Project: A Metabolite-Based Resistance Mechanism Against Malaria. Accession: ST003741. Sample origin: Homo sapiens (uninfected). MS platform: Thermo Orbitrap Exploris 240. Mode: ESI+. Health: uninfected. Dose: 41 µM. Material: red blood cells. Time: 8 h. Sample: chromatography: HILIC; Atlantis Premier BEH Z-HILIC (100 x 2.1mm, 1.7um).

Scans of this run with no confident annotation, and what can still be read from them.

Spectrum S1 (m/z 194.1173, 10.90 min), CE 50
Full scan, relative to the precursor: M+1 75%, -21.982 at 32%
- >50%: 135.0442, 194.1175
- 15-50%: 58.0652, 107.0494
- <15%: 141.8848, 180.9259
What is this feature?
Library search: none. No formula scored well. Neutral losses: C3H9N to 135.0442. Small ions: 107.0494 C7H7O+, 58.0652 C3H8N+.

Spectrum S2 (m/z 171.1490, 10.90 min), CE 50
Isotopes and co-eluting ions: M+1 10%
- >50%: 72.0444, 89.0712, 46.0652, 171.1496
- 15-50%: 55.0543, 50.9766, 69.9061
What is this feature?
[M+H]+ of C9H18N2O, probably 3-Cyclohexyl-1,1-dimethylurea, CN(C)C(=O)NC1CCCCC1. Class: Organic carbonic acids and derivatives. Estimated probability 0.90.
Peak formulas, by exact mass: m/z 171.1496 C9H19N2O+ precursor; m/z 89.0712 C3H9N2O+ (loss of C6H10); m/z 72.0444 C3H6NO+ (loss of C6H13N); m/z 55.0543 C4H7+; m/z 46.0652 C2H8N+
Possible structures for C9H18N2O [M+H]+ (probability): 3-Cyclohexyl-1,1-dimethylurea, CN(C)C(=O)NC1CCCCC1: 90%; none of these: 10%

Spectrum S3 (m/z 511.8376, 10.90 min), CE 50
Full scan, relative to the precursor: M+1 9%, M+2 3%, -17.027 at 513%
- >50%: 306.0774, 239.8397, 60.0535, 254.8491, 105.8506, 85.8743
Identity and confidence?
Reads as inorganic or metal-containing ion. Estimated probability 0.65.

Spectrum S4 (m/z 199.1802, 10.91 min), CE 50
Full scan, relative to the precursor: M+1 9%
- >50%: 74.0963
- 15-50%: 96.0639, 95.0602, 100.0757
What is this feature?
C11H23N2O+; most likely C11H22N2O as [M+H]+. No structure assigned. Estimated probability 0.87.
Peak formulas, by exact mass: m/z 100.0757 C5H10NO+ (loss of C6H13N); m/z 95.0602 C5H7N2+; m/z 74.0963 C4H12N+

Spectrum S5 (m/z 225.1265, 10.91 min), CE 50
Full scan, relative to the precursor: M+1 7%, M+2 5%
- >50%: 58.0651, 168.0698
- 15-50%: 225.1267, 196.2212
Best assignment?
The ion is C8H21N2O3S+. This scan alone may not settle the call. Estimated probability 0.97.
Peak formulas, by exact mass: m/z 225.1267 C8H21N2O3S+ precursor; m/z 58.0651 C3H8N+
Possible structures for C8H21N2O3S [M]+ (probability): 3-aminopropyl-dimethyl-(3-sulfopropyl)azanium, C[N+](C)(CCCN)CCCS(=O)(=O)O: 30%; none of these: 70%

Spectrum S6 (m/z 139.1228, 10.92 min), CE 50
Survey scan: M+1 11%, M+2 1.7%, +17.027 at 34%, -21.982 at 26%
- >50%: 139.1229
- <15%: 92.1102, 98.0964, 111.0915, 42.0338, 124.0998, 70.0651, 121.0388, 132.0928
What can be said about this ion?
The ion is C8H15N2+. Estimated probability 1.00.
Peak formulas, by exact mass: m/z 139.1229 C8H15N2+ precursor; m/z 111.0915 C6H11N2+ (loss of C2H4); m/z 98.0964 C6H12N+ (loss of C2H3N); m/z 70.0651 C4H8N+ (loss of C4H7N); m/z 42.0338 C2H4N+ (loss of C6H11N)

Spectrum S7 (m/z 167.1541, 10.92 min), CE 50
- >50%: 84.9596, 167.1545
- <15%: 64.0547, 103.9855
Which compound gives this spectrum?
Ion formula probably C10H19N2+. Much of the strong signal is not assigned to this ion. The spectrum may be mixed.

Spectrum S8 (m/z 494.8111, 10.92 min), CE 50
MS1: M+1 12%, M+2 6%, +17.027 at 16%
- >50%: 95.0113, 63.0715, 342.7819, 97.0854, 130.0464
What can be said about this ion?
Reads as inorganic or metal-containing ion. This scan alone may not settle the call. Estimated probability 0.78.

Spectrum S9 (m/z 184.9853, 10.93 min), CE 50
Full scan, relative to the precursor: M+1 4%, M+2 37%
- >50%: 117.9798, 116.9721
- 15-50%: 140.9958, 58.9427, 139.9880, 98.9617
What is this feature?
Reads as inorganic or metal-containing ion. Estimated probability 0.80.

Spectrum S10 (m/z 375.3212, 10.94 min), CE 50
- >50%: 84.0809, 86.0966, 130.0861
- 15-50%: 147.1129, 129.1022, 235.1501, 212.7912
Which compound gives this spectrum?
Ion formula probably C20H43N2O4+. This scan alone may not settle the call. Estimated probability 0.89. The spectrum may be mixed.
Peak formulas, by exact mass: m/z 147.1129 C6H15N2O2+; m/z 130.0861 C6H12NO2+; m/z 129.1022 C6H13N2O+; m/z 86.0966 C5H12N+; m/z 84.0809 C5H10N+

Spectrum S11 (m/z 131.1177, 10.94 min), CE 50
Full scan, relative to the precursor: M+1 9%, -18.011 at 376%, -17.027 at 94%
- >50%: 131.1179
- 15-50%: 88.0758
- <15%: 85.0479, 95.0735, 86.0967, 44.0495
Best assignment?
C6H15N2O+; most likely C6H14N2O as [M+H]+. No structure assigned. Estimated probability 0.72.
Peak formulas, by exact mass: m/z 131.1179 C6H15N2O+ precursor; m/z 88.0758 C4H10NO+ (loss of C2H5N); m/z 86.0967 C5H12N+ (loss of CH3NO); m/z 44.0495 C2H6N+ (loss of C4H9NO)
Possible structures for C6H14N2O [M+H]+ (probability): isoleucinamide, CCC(C)C(N)C(N)=O: 10%; CC(C)CC(N)C(N)=O: 4%; none of these: 86%

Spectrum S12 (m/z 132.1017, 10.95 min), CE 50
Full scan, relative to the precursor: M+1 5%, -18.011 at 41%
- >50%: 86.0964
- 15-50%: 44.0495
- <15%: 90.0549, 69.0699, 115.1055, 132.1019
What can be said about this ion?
[M+H]+ of C6H13NO2; a weak lead is Leucine, CC(C)CC(N)C(=O)O or something close to it. Class: Carboxylic acids and derivatives. Estimated probability 0.54.
Peak formulas, by exact mass: m/z 132.1019 C6H14NO2+ precursor; m/z 90.0549 C3H8NO2+ (loss of C3H6); m/z 86.0964 C5H12N+ (loss of CH2O2); m/z 69.0699 C5H9+ (loss of CH5NO2); m/z 44.0495 C2H6N+ (loss of C4H8O2)
Possible structures for C6H13NO2 [M+H]+ (probability): Leucine, CC(C)CC(N)C(=O)O: 27%; Isoleucine, CCC(C)C(N)C(=O)O: 10%; none of these: 63%

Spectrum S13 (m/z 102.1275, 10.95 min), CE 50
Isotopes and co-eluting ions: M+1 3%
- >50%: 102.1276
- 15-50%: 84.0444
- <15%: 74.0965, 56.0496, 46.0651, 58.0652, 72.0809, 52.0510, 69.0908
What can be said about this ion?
The ion is C6H16N+.

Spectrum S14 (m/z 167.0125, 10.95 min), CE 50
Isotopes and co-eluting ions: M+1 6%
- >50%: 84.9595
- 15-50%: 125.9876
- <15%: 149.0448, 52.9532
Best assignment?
Reads as inorganic or metal-containing ion. Estimated probability 0.65.

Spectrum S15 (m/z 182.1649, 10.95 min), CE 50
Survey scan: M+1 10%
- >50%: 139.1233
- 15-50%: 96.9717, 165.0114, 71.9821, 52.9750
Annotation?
Ion formula probably C10H20N3+. Estimated probability 0.79.
Peak formulas, by exact mass: m/z 139.1233 C8H15N2+ (loss of C2H5N)
Possible structures for C10H19N3 [M+H]+ (probability): CCCCCc1nccn1CCN (in silico): 10%; none of these: 90%
